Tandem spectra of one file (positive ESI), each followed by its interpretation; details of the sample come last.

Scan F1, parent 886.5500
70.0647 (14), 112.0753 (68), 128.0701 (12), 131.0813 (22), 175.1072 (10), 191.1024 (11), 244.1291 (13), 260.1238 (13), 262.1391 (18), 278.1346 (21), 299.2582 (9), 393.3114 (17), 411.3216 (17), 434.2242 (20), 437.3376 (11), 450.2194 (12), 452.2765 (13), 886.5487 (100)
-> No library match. No confident formula. Small ions: 131.0813 C5H11N2O2+, 128.0701 C6H10NO2+, 112.0753 C6H10NO+, 70.0647 C4H8N+. Commonly read as 70.0647 (proline immonium), though other structures fit. RT = 714 s

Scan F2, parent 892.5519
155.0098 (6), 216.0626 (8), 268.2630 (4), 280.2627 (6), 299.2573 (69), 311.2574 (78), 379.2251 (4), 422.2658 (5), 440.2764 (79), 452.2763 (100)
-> Ion formula probably C41H76N7O14+. What was isolated is the M+2 isotope of that ion. Confidence 0.59. RT = 716 s

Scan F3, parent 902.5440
86.0597 (26, C4H8NO+), 114.0545 (10, C5H8NO2+), 128.0703 (29, C6H10NO2+), 131.0811 (59, C5H11N2O2+), 145.0967 (23, C6H13N2O2+), 173.0920 (15, C7H13N2O3+), 191.1022 (27, C7H15N2O4+), 232.1290 (12), 260.1238 (35), 278.1345 (60), 311.2578 (39, C19H35O3+), 393.3112 (60, C23H41N2O3+), 411.3215 (50), 432.2093 (18), 450.2194 (45), 452.2765 (53), 453.3323 (17), 902.5435 (100, precursor)
-> Ion formula probably C42H76N7O14+. Confidence 0.71. RT = 718 s.
Chance of each structure for C42H75N7O14 [M+H]+: 11% CCCCCCC=CCCCCCCCC(O)CC(=O)NC(CCCN(O)C(C)=O)C(=O)NC(CCCN(O)C(C)=O)C(=O)NC(CO)C(=O)NC(CCCN(O)C(C)=O)C(=O)O (in silico); 89% none of these

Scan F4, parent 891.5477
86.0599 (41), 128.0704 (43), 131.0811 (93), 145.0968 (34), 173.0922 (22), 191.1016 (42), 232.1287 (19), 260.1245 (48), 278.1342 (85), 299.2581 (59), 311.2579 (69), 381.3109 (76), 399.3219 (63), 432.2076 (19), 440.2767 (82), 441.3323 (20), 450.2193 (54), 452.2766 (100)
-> Ion formula probably C41H76N7O14+. What was isolated is the M+1 isotope of that ion. Confidence 0.72. RT = 726 s

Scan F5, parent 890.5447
86.0598 (21, C4H8NO+), 128.0702 (22, C6H10NO2+), 131.0810 (44, C5H11N2O2+), 145.0971 (17, C6H13N2O2+), 173.0919 (12, C7H13N2O3+), 191.1023 (20, C7H15N2O4+), 232.1294 (8), 260.1242 (26), 278.1346 (44), 311.2580 (9, C19H35O3+), 381.3112 (40, C22H41N2O3+), 399.3217 (31), 432.2087 (9), 440.2769 (8), 441.3327 (10), 450.2195 (27), 452.2766 (12), 890.5425 (100, precursor)
-> Likely formula C41H75N7O14 ([M+H]+, ion C41H76N7O14+). Confidence 0.75. RT = 727 s.
Chance of each structure for C41H75N7O14 [M+H]+: 14% CCCCCCCCCCCCCCC(O)CC(=O)NC(CCCN(O)C(C)=O)C(=O)NC(CCCN(O)C(C)=O)C(=O)NC(CO)C(=O)NC(CCCN(O)C(C)=O)C(=O)O (in silico); 86% none of these

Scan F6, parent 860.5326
86.0597 (24, C4H8NO+), 114.0546 (18, C5H8NO2+), 131.0812 (40, C5H11N2O2+), 145.0969 (18, C6H13N2O2+), 191.1028 (23), 218.1144 (4, C9H12N7+), 232.1283 (11, C9H18N3O4+), 242.1141 (4, C11H12N7+), 260.1241 (26), 278.1343 (42), 325.2742 (4), 367.2961 (6), 369.3108 (68, C21H41N2O3+), 411.3213 (6), 432.2094 (8), 450.2196 (24), 858.5187 (7), 860.5319 (100, precursor)
-> Likely formula C40H73N7O13 ([M+H]+, ion C40H74N7O13+). Confidence 0.85. RT = 737 s.
Chance of each structure for C40H73N7O13 [M+H]+: 20% CCCCCCCCCCCCCCCC(=O)NC(CCCN(O)C(C)=O)C(=O)NC(CCCN(O)C(C)=O)C(=O)NC(CO)C(=O)NC(CCCN(O)C(C)=O)C(=O)O (in silico); 80% none of these

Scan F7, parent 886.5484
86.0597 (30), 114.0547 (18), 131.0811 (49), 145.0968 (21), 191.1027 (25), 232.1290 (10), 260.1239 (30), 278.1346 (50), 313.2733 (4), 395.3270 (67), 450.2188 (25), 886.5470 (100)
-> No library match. No confident formula. Small ions: 145.0968 C6H13N2O2+, 131.0811 C5H11N2O2+, 114.0547 C5H8NO2+, 86.0597 C4H8NO+. RT = 758 s

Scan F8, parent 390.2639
91.0538 (6, C7H7+), 119.0488 (14, C8H7O+), 121.1006 (4), 123.0436 (18, C7H7O2+), 136.0751 (100, C8H10NO+), 147.0436 (10, C9H7O2+), 165.0541 (39, C9H9O3+), 182.0807 (87, C9H12NO3+), 390.2632 (12, precursor)
-> Tentatively the lipid FA 14:1 amide of tyrosine (C23H35NO4, [M+H]+). Confidence 0.66. RT = 766 s

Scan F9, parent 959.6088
216.0628 (5, C5H15NO6P+), 308.2948 (5, C20H38NO+), 339.2890 (75, C21H39O3+), 462.2976 (5), 480.3075 (100), 959.6070 (16, precursor)
-> Ion formula probably C46H93N2O14P2+. Class: Glycerophospholipids. Confidence 0.77. RT = 776 s

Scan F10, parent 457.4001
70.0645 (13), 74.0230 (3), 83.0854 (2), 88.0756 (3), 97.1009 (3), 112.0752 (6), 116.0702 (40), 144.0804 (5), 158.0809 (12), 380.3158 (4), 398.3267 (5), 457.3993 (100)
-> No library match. Formula candidates: C26H53N2O4+ (97% of fragment height). If right, neutral C26H52N2O4, [M+H]+. If C26H53N2O4+: main product ions: 398.3267 C23H44NO4+, 380.3158 C23H42NO3+, 158.0809 C7H12NO3+, 144.0804 C10H10N+, 116.0702 C5H10NO2+, 112.0752 C6H10NO+, 97.1009 C7H13+, 88.0756 C4H10NO+, 83.0854 C6H11+, 74.0230 C2H4NO2+, 70.0645 C4H8N+. Neutral losses: C3H9N to 398.3267. RT = 778 s

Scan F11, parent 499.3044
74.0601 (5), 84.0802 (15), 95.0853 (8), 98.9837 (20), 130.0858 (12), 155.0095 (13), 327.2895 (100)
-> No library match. No confident formula. Small ions: 130.0858 C6H12NO2+, 95.0853 C7H11+, 84.0802 C5H10N+, 74.0601 C3H8NO+. Commonly read as 84.0802 (lysine or pipecolate immonium), though other structures fit. RT = 785 s

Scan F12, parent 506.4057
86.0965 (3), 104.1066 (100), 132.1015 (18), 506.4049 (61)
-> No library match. Formula candidates: C27H56NO7+ (92% of fragment height). Small ions: 132.1015 C6H14NO2+, 104.1066 C5H14NO+. Commonly read as 104.1066 (choline), though other structures fit. RT = 806 s

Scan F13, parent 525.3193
83.0855 (9, C6H11+), 95.0856 (10, C7H11+), 98.9842 (18, H4O4P+), 121.1001 (5, C9H13+), 155.0102 (14, C3H8O5P+), 353.3050 (100, C22H41O3+), 489.2985 (8)
-> Tentatively the lipid LPG 19:1 (C25H49O9P, [M+H]+). Confidence 0.62. RT = 806 s

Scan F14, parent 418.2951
91.0536 (5, C7H7+), 136.0754 (99, C8H10NO+), 147.0438 (11, C9H7O2+), 182.0809 (100, C9H12NO3+)
-> Likely the lipid FA 16:1 amide of tyrosine (C25H39NO4, [M+H]+). Confidence 0.78. RT = 838 s

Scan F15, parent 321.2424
81.0696 (9, C6H9+), 93.0697 (8, C7H9+), 95.0852 (10, C7H11+), 97.0645 (6, C6H9O+), 105.0696 (6, C8H9+), 109.0644 (70, C7H9O+), 110.0681 (4), 121.0647 (5, C8H9O+), 123.0799 (5, C8H11O+), 131.0856 (3), 135.0801 (4, C9H11O+), 137.0961 (2), 147.1164 (3, C11H15+), 165.1272 (8, C11H17O+), 265.1795 (7, C16H25O3+ (loss of C4H8)), 289.2160 (10, C19H29O2+ (loss of CH4O)), 321.2419 (100, precursor)
-> Likely formula C20H32O3 ([M+H]+, ion C20H33O3+). Confidence 0.81. RT = 873 s

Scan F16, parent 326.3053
69.0695 (8, C5H9+), 83.0853 (14, C6H11+), 95.0854 (16, C7H11+), 121.1013 (5, C9H13+), 252.2322 (5, C16H30NO+ (loss of C4H10O)), 326.3046 (100, precursor)
-> Likely formula C20H39NO2 ([M+H]+, ion C20H40NO2+). Confidence 0.76. RT = 916 s

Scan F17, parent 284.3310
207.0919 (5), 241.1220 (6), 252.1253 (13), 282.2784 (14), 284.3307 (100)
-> Ion formula probably C19H42N+. A better scan would help confirm this. RT = 945 s

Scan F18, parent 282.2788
69.0693 (7, C5H9+), 83.0849 (12, C6H11+), 95.0850 (10, C7H11+), 97.1008 (10, C7H13+), 109.1003 (6, C8H13+), 114.0910 (7, C6H12NO+), 125.0951 (4, C8H13O+), 135.1164 (7, C10H15+), 142.1238 (4), 156.1390 (4), 207.0920 (3), 215.1071 (5), 222.1145 (7), 241.1230 (4), 247.2415 (15, C18H31+ (loss of H2O + NH3)), 252.1259 (8), 265.2521 (21, C18H33O+ (loss of NH3)), 282.2785 (100, precursor)
-> Likely the lipid FA 18:1 amide (C18H35NO, [M+H]+). Confidence 0.75. RT = 948 s

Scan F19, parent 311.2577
67.0537 (9, C5H7+), 79.0536 (9, C6H7+), 81.0692 (36, C6H9+), 83.0489 (6, C5H7O+), 93.0693 (12, C7H9+), 95.0850 (39, C7H11+), 97.1004 (5, C7H13+), 107.0850 (8, C8H11+), 109.1006 (26, C8H13+), 113.0955 (7, C7H13O+), 121.1008 (10, C9H13+), 123.1162 (11, C9H15+), 125.0958 (13, C8H13O+), 137.1320 (6, C10H17+), 251.2359 (8, C17H31O+ (loss of C2H4O2)), 261.2210 (6, C18H29O+ (loss of CH6O2)), 279.2312 (100, C18H31O2+ (loss of CH4O)), 311.2579 (7, precursor)
-> Likely the lipid FA 18:2;O methyl ester (C19H34O3, [M+H]+). Confidence 0.73. RT = 949 s

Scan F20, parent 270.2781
71.0853 (5, C5H11+), 81.0693 (6, C6H9+), 88.0753 (12, C4H10NO+), 95.0850 (8, C7H11+), 107.0849 (9, C8H11+), 135.1162 (11, C10H15+), 270.2790 (100, precursor)
-> Ion formula probably C17H36NO+. Confidence 0.66. RT = 971 s.
Chance of each structure for C17H35NO [M+H]+: 16% Heptadecanamide, CCCCCCCCCCCCCCCCC(N)=O; 84% none of these

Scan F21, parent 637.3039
83.0485 (5, C5H7O+), 115.0859 (3), 147.1164 (24, C11H15+), 163.0155 (4, C5H8O4P+), 239.0470 (11, C11H12O4P+), 260.9910 (3), 337.0237 (66), 393.0866 (43, C15H23O8P2+), 469.1183 (8), 525.1796 (16, C25H35O8P2+), 581.2423 (21, C29H43O8P2+ (loss of C4H8)), 637.3047 (100, precursor)
-> Tentatively CC(C)(C)c1ccc(OP2(=O)OCC3(CO2)COP(=O)(Oc2ccc(C(C)(C)C)cc2C(C)(C)C)OC3)c(C(C)(C)C)c1 (C33H50O8P2, [M+H]+). Confidence 0.64. RT = 1001 s.
Chance of each structure for C33H50O8P2 [M+H]+: 64% CC(C)(C)c1ccc(OP2(=O)OCC3(CO2)COP(=O)(Oc2ccc(C(C)(C)C)cc2C(C)(C)C)OC3)c(C(C)(C)C)c1; 36% none of these

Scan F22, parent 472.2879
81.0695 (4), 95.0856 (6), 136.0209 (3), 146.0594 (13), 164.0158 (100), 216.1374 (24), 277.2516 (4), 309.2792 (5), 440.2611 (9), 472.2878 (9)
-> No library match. Formula candidates: C22H43NNaO8+ (89% of fragment height); C28H42NO3S+ (90% of fragment height). If right, neutral C22H43NO8, [M+Na]+. If C22H43NNaO8+: assigned ions: 440.2611 C21H39NNaO7+, 277.2516 C19H33O+, 216.1374 C14H18NO+, 164.0158 C2H7NNaO6+, 146.0594 C9H8NO+, 95.0856 C7H11+, 81.0695 C6H9+. RT = 1013 s

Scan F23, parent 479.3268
85.0640 (5, C5H9O+), 144.0802 (100, C10H10N+), 220.1691 (10, C14H22NO+), 237.1380 (8, C16H17N2+), 252.1954 (17, C15H26NO2+), 264.1942 (4, C16H26NO2+), 395.2690 (15, C25H35N2O2+ (loss of C5H8O)), 479.3262 (94, precursor)
-> Likely formula C30H42N2O3 ([M+H]+, ion C30H43N2O3+). Confidence 0.82. RT = 1021 s

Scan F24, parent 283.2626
69.0695 (59, C5H9+), 81.0696 (62, C6H9+), 83.0851 (100, C6H11+), 88.0753 (88), 93.0696 (69, C7H9+), 97.1007 (75, C7H13+), 121.1013 (56, C9H13+), 125.0955 (37, C8H13O+), 135.1159 (50, C10H15+), 139.1114 (30, C9H15O+), 149.1320 (39, C11H17+), 153.1278 (42, C10H17O+), 163.1476 (34), 181.1587 (28, C12H21O+), 195.1736 (20, C13H23O+ (loss of C5H12O)), 247.2413 (83, C18H31+ (loss of 2 H2O)), 265.2527 (75, C18H33O+ (loss of H2O))
-> Likely formula C18H34O2 ([M+H]+, ion C18H35O2+). Confidence 0.85. RT = 1032 s

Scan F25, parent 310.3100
83.0851 (12, C6H11+), 95.0849 (8, C7H11+), 97.1006 (11, C7H13+), 109.1003 (5, C8H13+), 111.1170 (5, C8H15+), 121.1005 (7, C9H13+), 135.1168 (6, C10H15+), 170.1527 (3, C10H20NO+), 293.2844 (17), 310.3098 (100, precursor)
-> Ion formula C20H40NO+; adduct and structure open. Confidence 1.00. RT = 1045 s

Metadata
Species: Vibrio
Acquired on: impact II
Sample metadata: medium: agar; strain: Of-T6-21; extract: Lyophilized
Title: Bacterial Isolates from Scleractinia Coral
